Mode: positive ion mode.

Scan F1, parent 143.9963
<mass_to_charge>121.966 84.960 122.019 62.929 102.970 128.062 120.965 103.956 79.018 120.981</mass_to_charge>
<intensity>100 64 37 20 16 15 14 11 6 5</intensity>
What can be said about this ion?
Reads as inorganic or metal-containing ion. This scan alone may not settle the call. RT = 5.2 min

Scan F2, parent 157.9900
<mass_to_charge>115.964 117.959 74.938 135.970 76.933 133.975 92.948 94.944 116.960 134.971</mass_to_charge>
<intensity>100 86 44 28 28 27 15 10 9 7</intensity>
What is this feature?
Reads as inorganic or metal-containing ion. RT = 11.9 min

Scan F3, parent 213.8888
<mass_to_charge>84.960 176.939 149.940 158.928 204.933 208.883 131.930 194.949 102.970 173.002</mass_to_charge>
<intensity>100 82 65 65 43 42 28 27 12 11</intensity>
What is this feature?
Reads as inorganic or metal-containing ion. RT = 12.1 min

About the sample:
Species: Mus musculus
MS platform: Q Exactive
Latitude and longitude as deposited: 40.10 N, 107.25 W
Strain: C57BL/6N
Social defeat: SD
Method: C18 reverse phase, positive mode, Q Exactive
Setting: normal light:dark cycle
Time: day 62
Treatment: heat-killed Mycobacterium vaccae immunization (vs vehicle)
Material: feces
Title: ONR Primary - Stool
Keywords: GNPS, stool, sleep, metabolomics
